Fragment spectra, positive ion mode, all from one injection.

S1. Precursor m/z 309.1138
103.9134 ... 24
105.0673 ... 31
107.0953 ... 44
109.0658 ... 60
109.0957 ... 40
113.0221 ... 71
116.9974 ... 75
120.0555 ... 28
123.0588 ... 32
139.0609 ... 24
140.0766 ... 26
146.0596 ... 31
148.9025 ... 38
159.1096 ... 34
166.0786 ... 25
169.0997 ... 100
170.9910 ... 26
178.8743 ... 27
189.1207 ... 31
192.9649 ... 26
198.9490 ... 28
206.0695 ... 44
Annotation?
No annotation. Elutes at 4.3 min.

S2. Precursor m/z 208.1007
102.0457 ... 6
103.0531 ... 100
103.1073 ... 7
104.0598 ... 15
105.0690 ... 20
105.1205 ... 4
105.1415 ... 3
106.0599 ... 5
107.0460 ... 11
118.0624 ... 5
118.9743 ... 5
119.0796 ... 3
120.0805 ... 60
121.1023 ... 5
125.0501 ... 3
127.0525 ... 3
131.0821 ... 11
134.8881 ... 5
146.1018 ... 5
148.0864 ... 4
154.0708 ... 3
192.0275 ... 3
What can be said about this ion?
Candidate ion formulas, none certain: C8H18NO3S+ (score 0.13, explains 43%). Elutes at 4.4 min.

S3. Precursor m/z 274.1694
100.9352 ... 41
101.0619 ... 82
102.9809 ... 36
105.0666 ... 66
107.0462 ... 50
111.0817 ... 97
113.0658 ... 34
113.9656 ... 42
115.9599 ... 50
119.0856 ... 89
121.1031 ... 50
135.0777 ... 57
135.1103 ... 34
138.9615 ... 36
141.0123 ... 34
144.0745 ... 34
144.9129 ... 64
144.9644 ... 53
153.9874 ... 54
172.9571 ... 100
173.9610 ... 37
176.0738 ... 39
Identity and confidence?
Not annotated. Elutes at 4.6 min.

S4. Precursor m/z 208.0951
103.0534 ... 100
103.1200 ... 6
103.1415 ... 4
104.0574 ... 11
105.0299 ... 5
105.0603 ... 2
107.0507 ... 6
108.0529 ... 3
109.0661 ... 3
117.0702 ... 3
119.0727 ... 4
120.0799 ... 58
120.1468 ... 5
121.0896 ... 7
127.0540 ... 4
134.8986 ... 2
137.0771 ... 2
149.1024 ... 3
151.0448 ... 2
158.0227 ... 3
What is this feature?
By mass alone: 120.0799 C8H10N+, 103.0534 C8H7+. Possible markers: 120.0799 (phenylalanine immonium). Elutes at 4.6 min.

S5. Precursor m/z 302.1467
103.9533 ... 20
105.0690 ... 100 C8H9+
107.0823 ... 27
109.0603 ... 15 C2H9N2O3+
109.1019 ... 18
111.0434 ... 38 C6H7O2+
112.9810 ... 17
117.0076 ... 22
119.0848 ... 30 C9H11+
121.0614 ... 18
122.1033 ... 21
123.0790 ... 38
128.0617 ... 26 C10H8+•
131.0831 ... 19
133.0975 ... 16
135.0798 ... 18 C9H11O+
137.0996 ... 21
138.9335 ... 15
143.0740 ... 22
162.0997 ... 18 C7H13N3Na+
166.0814 ... 19
174.0038 ... 15
What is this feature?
Best ion formula, uncertain: C14H21N3NaO3+. Estimated probability 0.69. Elutes at 4.9 min.

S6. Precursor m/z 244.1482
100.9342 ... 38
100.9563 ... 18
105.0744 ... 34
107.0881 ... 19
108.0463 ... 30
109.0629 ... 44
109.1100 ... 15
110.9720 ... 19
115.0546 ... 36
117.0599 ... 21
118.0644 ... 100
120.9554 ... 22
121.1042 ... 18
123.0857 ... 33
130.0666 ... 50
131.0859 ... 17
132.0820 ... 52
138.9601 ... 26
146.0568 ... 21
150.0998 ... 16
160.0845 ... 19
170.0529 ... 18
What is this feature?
Unassigned. Elutes at 4.9 min.

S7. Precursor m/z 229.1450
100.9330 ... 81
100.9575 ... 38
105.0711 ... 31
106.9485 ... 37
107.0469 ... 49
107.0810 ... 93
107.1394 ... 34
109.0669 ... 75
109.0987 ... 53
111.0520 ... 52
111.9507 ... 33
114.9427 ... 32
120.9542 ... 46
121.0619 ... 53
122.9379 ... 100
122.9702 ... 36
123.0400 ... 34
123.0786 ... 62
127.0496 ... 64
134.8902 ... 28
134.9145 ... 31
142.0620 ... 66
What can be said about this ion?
Unknown. Elutes at 5.0 min.

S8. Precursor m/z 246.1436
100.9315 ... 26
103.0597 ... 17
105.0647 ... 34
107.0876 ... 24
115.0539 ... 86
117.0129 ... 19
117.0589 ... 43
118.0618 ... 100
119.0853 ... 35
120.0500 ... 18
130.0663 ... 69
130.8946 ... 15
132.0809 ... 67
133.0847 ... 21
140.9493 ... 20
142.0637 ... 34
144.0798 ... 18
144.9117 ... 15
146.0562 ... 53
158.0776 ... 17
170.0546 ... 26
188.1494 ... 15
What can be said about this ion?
By mass alone: 105.0647 C3H9N2O2+. Elutes at 5.0 min.

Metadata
Listed for the study as a whole: rat, mouse
Acquired on: 6530 QTOF/MS
Preparation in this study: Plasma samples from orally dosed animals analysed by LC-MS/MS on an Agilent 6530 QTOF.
Material: plasma
Project: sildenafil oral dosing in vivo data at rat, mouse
Tags: sildenafil, in vivo, oral dosing, rat, mouse
MassIVE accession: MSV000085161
